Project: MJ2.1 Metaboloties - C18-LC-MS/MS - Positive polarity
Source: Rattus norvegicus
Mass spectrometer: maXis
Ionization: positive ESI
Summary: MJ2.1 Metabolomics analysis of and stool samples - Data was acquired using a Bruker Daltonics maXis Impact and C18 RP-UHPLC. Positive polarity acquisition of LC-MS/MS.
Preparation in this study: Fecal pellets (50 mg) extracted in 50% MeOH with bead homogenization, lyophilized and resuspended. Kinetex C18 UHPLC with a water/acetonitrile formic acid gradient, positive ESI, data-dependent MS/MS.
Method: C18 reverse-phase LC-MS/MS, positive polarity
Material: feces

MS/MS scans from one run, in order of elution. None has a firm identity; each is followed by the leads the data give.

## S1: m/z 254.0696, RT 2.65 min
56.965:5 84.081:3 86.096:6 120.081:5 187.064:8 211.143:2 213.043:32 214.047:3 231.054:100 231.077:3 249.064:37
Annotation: Likely metal adduct ion.

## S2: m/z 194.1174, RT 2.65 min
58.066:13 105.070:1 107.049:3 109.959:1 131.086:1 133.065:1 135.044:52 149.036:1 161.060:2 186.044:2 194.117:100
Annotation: Tentatively (4-carboxyphenyl)methyl-trimethylazanium, C[N+](C)(C)Cc1ccc(C(=O)O)cc1 (C11H16NO2, [M]+).
Fragment ions: 58.066 C3H8N+; 107.049 C7H7O+ loss of C4H9NO; 135.044 C8H7O2+ loss of C3H9N; 194.117 C11H16NO2+ (precursor)
Chance of each structure for C11H16NO2 [M]+: (4-carboxyphenyl)methyl-trimethylazanium, C[N+](C)(C)Cc1ccc(C(=O)O)cc1, p=0.56; (3-carboxyphenyl)methyl-trimethylazanium, C[N+](C)(C)Cc1cccc(C(=O)O)c1, p=0.06; not listed, p=0.38

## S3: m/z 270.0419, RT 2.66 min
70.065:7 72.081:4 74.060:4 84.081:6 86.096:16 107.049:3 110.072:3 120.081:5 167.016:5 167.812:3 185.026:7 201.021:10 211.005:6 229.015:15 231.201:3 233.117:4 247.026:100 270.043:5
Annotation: Probably not a sample metabolite as such: iron adduct ion, FeC10H16NO4+.

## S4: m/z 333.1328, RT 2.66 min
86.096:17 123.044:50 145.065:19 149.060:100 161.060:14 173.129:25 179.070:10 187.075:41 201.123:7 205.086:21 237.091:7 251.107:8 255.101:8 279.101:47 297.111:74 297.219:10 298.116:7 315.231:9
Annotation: Mass differences fit 2 H2O to 297.111, 3 H2O to 279.101, C6H10O4 to 187.075. Fragments with one fitting formula: 173.129 C8H17N2O2+, 123.044 C7H7O2+, 86.096 C5H12N+. Possible markers: 86.096 (leucine or isoleucine immonium). No confident formula. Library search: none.

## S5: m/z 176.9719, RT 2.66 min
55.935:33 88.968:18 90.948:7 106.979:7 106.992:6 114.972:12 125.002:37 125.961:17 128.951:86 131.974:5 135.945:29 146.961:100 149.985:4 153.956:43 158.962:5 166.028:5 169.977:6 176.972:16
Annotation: Likely inorganic or metal-containing ion.

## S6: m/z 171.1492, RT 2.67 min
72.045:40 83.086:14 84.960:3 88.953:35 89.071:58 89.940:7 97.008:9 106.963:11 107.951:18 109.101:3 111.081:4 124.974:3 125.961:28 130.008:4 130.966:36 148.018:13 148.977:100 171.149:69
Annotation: Tentative composition C9H19N2O+. Some main peaks are unassigned, so the spectrum may be mixed.

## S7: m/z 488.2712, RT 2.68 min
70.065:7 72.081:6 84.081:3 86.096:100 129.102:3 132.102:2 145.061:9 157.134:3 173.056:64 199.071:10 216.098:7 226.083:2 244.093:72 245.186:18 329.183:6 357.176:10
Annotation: Tentative composition C21H38N5O8+.
Fragment ions: 70.065 C4H8N+; 72.081 C4H10N+; 86.096 C5H12N+; 145.061 C5H9N2O3+; 173.056 C6H9N2O4+; 199.071 C8H11N2O4+; 216.098 C8H14N3O4+; 244.093 C9H14N3O5+; 245.186 C12H25N2O3+; 329.183 C14H25N4O5+; 357.176 C15H25N4O6+

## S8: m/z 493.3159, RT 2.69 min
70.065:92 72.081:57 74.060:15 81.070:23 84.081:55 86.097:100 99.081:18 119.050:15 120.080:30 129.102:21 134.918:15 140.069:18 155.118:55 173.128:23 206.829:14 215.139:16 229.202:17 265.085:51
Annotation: Fragments with one fitting formula: 155.118 C8H15N2O+, 129.102 C6H13N2O+, 120.080 C8H10N+, 99.081 C6H11O+, 86.097 C5H12N+, 84.081 C5H10N+, 81.070 C6H9+, 74.060 C3H8NO+, 72.081 C4H10N+, 70.065 C4H8N+. Possible markers: 120.080 (phenylalanine immonium), 86.097 (leucine or isoleucine immonium), 84.081 (lysine or pipecolate immonium). No confident formula. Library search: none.

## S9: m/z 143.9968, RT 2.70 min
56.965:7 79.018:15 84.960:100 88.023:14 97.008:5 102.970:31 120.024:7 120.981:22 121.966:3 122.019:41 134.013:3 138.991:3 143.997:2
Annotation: Likely inorganic or metal-containing ion. This scan alone may not settle the call.

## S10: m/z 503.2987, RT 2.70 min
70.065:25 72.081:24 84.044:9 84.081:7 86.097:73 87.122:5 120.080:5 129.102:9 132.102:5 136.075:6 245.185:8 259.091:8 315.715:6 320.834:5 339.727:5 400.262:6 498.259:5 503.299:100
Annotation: Fragments with one fitting formula: 136.075 C8H10NO+, 132.102 C6H14NO2+, 129.102 C6H13N2O+, 120.080 C8H10N+, 86.097 C5H12N+, 84.081 C5H10N+, 84.044 C4H6NO+, 72.081 C4H10N+, 70.065 C4H8N+. Possible markers: 86.097 (leucine or isoleucine immonium), 70.065 (proline immonium). No confident formula. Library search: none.

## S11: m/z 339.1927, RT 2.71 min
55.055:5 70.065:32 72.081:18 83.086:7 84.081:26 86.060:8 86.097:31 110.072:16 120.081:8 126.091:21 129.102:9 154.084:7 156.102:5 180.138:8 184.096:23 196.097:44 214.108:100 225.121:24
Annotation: Tentative composition C17H27N2O5+. Another ion of the same compound would help confirm this.
Fragment ions: 55.055 C4H7+; 70.065 C4H8N+; 72.081 C4H10N+; 83.086 C6H11+; 84.081 C5H10N+; 86.060 C4H8NO+; 86.097 C5H12N+; 120.081 C8H10N+; 126.091 C7H12NO+; 129.102 C6H13N2O+; 156.102 C8H14NO2+; 180.138 C11H18NO+; 184.096 C9H14NO3+; 196.097 C10H14NO3+; 214.108 C10H16NO4+

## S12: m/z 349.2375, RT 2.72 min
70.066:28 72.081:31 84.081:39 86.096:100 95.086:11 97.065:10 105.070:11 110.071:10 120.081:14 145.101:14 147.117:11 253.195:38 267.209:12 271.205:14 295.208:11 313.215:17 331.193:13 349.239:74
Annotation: Fragments with one fitting formula: 147.117 C11H15+, 145.101 C11H13+, 120.081 C8H10N+, 110.071 C5H8N3+, 105.070 C8H9+, 97.065 C6H9O+, 95.086 C7H11+, 86.096 C5H12N+, 84.081 C5H10N+, 72.081 C4H10N+, 70.066 C4H8N+. Possible markers: 86.096 (leucine or isoleucine immonium), 84.081 (lysine or pipecolate immonium), 70.066 (proline immonium). No confident formula. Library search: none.

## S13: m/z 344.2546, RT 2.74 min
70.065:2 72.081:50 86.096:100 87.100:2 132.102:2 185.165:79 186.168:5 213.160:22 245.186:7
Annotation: Tentatively Val-Leu-Ile, CCC(C)C(NC(=O)C(CC(C)C)NC(=O)C(N)C(C)C)C(=O)O or a related isomer (C17H33N3O4, [M+H]+). Likely class: Polypeptides.
Fragment ions: 72.081 C4H10N+; 86.096 C5H12N+; 185.165 C10H21N2O+; 213.160 C11H21N2O2+; 245.186 C12H25N2O3+ loss of C5H9NO
Chance of each structure for C17H33N3O4 [M+H]+: Val-Ile-Ile, CCC(C)C(NC(=O)C(NC(=O)C(N)C(C)C)C(C)CC)C(=O)O, p=0.06; Val-Ile-Leu, CCC(C)C(NC(=O)C(N)C(C)C)C(=O)NC(CC(C)C)C(=O)O, p=0.04; Val-Leu-Ile, CCC(C)C(NC(=O)C(CC(C)C)NC(=O)C(N)C(C)C)C(=O)O, p=0.03; not listed, p=0.87

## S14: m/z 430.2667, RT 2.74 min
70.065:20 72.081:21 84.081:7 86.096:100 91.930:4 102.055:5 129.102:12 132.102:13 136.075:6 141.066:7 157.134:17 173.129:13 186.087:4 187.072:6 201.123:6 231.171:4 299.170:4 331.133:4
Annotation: Ion C19H36N5O6+, likely [M+H]+ of C19H35N5O6; structure open.
Fragment ions: 70.065 C4H8N+; 72.081 C4H10N+; 84.081 C5H10N+; 86.096 C5H12N+; 102.055 C4H8NO2+; 129.102 C6H13N2O+; 132.102 C6H14NO2+; 136.075 C8H10NO+; 141.066 C6H9N2O2+; 157.134 C8H17N2O+; 173.129 C8H17N2O2+; 187.072 C7H11N2O4+; 201.123 C9H17N2O3+; 231.171 C11H23N2O3+; 299.170 C13H23N4O4+

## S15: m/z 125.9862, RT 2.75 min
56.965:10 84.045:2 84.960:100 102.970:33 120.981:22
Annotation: Probably not a sample metabolite as such: calcium adduct ion, CaC3H4NO2+.
